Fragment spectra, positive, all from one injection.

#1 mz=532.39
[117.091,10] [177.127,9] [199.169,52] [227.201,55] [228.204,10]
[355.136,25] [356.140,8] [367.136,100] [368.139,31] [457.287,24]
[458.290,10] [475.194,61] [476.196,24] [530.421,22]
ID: Small ions: 117.091 C6H13O2+. RT = 45.1 min

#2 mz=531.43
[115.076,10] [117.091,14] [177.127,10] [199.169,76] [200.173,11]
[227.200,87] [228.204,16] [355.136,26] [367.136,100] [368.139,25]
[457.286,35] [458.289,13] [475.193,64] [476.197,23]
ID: Small ions: 117.091 C6H13O2+, 115.076 C6H11O2+. RT = 45.2 min

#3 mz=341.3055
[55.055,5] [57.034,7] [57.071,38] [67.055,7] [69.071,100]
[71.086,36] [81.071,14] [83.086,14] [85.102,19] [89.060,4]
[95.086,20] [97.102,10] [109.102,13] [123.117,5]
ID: Small ions: 109.102 C8H13+, 97.102 C7H13+, 95.086 C7H11+, 85.102 C6H13+, 83.086 C6H11+, 81.071 C6H9+, 71.086 C5H11+, 69.071 C5H9+, 67.055 C5H7+, 57.071 C4H9+, 57.034 C3H5O+. RT = 45.1 min

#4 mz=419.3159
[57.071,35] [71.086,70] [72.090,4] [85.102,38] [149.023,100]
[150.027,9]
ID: Small ions: 85.102 C6H13+, 71.086 C5H11+, 57.071 C4H9+. RT = 45.2 min

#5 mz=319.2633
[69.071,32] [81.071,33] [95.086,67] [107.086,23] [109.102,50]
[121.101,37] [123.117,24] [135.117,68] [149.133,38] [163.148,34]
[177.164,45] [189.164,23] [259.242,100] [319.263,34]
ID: Small ions: 135.117 C10H15+, 123.117 C9H15+, 121.101 C9H13+, 109.102 C8H13+, 107.086 C8H11+, 95.086 C7H11+, 81.071 C6H9+, 69.071 C5H9+. RT = 45.2 min

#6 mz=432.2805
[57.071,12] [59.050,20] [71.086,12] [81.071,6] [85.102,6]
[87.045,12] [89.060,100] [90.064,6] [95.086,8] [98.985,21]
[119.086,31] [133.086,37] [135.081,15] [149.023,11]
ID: Small ions: 119.086 C9H11+, 95.086 C7H11+, 89.060 C4H9O2+, 87.045 C4H7O2+, 85.102 C6H13+, 81.071 C6H9+, 71.086 C5H11+, 59.050 C3H7O+, 57.071 C4H9+. RT = 45.4 min

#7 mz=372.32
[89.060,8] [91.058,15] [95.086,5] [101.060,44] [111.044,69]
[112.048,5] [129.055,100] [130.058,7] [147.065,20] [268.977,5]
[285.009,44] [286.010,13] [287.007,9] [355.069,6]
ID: Small ions: 111.044 C6H7O2+, 101.060 C5H9O2+, 95.086 C7H11+, 89.060 C4H9O2+. RT = 45.3 min

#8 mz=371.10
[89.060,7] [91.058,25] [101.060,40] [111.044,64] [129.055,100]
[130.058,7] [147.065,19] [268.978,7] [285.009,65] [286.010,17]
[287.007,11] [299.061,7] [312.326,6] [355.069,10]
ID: Small ions: 111.044 C6H7O2+, 101.060 C5H9O2+, 89.060 C4H9O2+. RT = 45.4 min

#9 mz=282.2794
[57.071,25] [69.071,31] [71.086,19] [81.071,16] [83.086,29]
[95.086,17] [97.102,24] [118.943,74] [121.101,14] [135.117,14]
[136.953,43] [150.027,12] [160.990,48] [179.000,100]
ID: Small ions: 97.102 C7H13+, 95.086 C7H11+, 83.086 C6H11+, 81.071 C6H9+, 71.086 C5H11+, 69.071 C5H9+, 57.071 C4H9+. RT = 45.1 min

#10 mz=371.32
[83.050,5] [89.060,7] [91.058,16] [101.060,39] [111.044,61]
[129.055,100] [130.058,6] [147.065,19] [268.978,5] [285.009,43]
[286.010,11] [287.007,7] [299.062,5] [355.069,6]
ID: Small ions: 111.044 C6H7O2+, 101.060 C5H9O2+, 89.060 C4H9O2+. RT = 45.2 min

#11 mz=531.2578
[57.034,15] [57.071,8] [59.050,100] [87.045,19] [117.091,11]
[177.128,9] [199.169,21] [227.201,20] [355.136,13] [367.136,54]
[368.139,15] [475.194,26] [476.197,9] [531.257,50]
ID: Small ions: 117.091 C6H13O2+, 87.045 C4H7O2+, 59.050 C3H7O+, 57.071 C4H9+, 57.034 C3H5O+. RT = 45.1 min

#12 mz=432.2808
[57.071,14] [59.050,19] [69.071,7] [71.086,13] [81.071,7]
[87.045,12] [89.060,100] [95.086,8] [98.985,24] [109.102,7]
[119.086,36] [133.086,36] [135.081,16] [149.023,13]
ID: Small ions: 119.086 C9H11+, 109.102 C8H13+, 95.086 C7H11+, 89.060 C4H9O2+, 87.045 C4H7O2+, 81.071 C6H9+, 71.086 C5H11+, 69.071 C5H9+, 59.050 C3H7O+, 57.071 C4H9+. RT = 45.2 min

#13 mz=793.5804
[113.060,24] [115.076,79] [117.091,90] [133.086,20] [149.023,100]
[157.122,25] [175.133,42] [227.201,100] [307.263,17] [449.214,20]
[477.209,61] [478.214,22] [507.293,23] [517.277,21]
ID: Small ions: 117.091 C6H13O2+, 115.076 C6H11O2+, 113.060 C6H9O2+. RT = 45.1 min

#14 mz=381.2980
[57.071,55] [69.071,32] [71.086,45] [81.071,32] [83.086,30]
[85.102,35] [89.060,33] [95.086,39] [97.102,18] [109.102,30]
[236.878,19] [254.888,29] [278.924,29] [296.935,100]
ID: Small ions: 109.102 C8H13+, 97.102 C7H13+, 95.086 C7H11+, 89.060 C4H9O2+, 85.102 C6H13+, 83.086 C6H11+, 81.071 C6H9+, 71.086 C5H11+, 69.071 C5H9+, 57.071 C4H9+. RT = 45.0 min

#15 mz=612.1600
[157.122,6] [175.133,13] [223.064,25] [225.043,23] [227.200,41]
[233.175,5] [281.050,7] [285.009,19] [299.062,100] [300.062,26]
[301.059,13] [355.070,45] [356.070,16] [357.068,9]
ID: Likely siloxane background ion. RT = 45.2 min

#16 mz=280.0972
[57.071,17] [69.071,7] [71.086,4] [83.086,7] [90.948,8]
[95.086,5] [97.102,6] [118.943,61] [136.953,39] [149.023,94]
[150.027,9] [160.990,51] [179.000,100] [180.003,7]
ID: Small ions: 97.102 C7H13+, 83.086 C6H11+, 69.071 C5H9+, 57.071 C4H9+. RT = 45.1 min

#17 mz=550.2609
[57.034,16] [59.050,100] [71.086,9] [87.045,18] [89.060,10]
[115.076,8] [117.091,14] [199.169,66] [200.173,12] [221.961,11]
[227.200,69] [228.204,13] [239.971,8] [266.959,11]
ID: Small ions: 117.091 C6H13O2+, 115.076 C6H11O2+, 89.060 C4H9O2+, 87.045 C4H7O2+, 71.086 C5H11+, 59.050 C3H7O+, 57.034 C3H5O+. RT = 45.4 min

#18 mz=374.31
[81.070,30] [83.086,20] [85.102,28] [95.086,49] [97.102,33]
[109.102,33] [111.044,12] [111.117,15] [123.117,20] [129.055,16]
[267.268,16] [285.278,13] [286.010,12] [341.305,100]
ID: Small ions: 123.117 C9H15+, 111.117 C8H15+, 111.044 C6H7O2+, 109.102 C8H13+, 97.102 C7H13+, 95.086 C7H11+, 85.102 C6H13+, 83.086 C6H11+, 81.070 C6H9+. RT = 45.3 min

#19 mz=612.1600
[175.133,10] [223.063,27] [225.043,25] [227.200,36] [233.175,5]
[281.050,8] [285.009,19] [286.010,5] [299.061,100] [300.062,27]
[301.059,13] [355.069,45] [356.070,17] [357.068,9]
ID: Likely siloxane background ion. RT = 45.5 min

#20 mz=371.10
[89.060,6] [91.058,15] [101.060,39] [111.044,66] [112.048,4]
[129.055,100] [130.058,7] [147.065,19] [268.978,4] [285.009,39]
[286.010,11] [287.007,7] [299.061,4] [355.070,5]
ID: Likely siloxane background ion. A better scan would help confirm this. RT = 45.0 min

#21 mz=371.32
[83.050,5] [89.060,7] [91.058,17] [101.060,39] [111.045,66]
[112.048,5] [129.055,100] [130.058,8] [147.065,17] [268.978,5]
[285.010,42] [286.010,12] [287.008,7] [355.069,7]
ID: Small ions: 129.055 C6H9O3+, 111.045 C6H7O2+, 101.060 C5H9O2+, 89.060 C4H9O2+, 83.050 C5H7O+. RT = 45.1 min

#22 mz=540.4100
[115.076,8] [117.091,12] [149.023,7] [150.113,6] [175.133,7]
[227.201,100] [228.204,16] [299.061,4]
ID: Small ions: 117.091 C6H13O2+, 115.076 C6H11O2+. RT = 45.2 min

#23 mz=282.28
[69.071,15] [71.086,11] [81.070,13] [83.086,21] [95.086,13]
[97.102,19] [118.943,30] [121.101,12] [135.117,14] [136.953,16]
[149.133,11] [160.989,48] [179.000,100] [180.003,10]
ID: Small ions: 97.102 C7H13+, 95.086 C7H11+, 83.086 C6H11+, 81.070 C6H9+, 71.086 C5H11+, 69.071 C5H9+. RT = 45.5 min

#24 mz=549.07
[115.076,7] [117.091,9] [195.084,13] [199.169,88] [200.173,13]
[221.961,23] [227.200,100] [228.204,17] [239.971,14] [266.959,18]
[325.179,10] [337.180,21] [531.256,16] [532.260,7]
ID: Small ions: 117.091 C6H13O2+, 115.076 C6H11O2+. RT = 45.2 min

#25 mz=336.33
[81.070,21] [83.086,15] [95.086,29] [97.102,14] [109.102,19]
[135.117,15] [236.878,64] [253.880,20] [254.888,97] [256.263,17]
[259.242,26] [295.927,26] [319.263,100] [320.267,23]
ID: Small ions: 135.117 C10H15+, 109.102 C8H13+, 97.102 C7H13+, 95.086 C7H11+, 83.086 C6H11+, 81.070 C6H9+. RT = 45.0 min

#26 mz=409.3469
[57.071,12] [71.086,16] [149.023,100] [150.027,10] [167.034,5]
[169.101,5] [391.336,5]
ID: Small ions: 71.086 C5H11+, 57.071 C4H9+. RT = 45.2 min

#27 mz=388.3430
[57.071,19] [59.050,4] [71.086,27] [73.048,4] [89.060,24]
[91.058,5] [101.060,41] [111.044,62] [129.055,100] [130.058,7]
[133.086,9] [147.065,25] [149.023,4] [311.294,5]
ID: Small ions: 111.044 C6H7O2+, 101.060 C5H9O2+, 89.060 C4H9O2+, 71.086 C5H11+, 57.071 C4H9+. RT = 45.1 min

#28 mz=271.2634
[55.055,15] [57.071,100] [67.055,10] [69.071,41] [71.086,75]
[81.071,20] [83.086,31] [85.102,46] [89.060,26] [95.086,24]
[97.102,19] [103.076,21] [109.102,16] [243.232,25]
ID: Small ions: 103.076 C5H11O2+, 97.102 C7H13+, 89.060 C4H9O2+, 85.102 C6H13+, 83.086 C6H11+, 71.086 C5H11+, 69.071 C5H9+, 67.055 C5H7+, 57.071 C4H9+. RT = 45.3 min

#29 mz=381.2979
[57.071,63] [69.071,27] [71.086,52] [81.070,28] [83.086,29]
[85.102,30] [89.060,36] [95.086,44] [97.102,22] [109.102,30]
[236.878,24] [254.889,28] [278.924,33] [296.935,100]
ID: Small ions: 109.102 C8H13+, 97.102 C7H13+, 95.086 C7H11+, 89.060 C4H9O2+, 85.102 C6H13+, 83.086 C6H11+, 81.070 C6H9+, 71.086 C5H11+, 69.071 C5H9+, 57.071 C4H9+. RT = 45.2 min

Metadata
Species: Theonella swinhoei
Instrument: Q Exactive
Preparation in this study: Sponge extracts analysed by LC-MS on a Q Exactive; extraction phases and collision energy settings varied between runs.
Dataset: Theonella swinhoei (white chemotype)
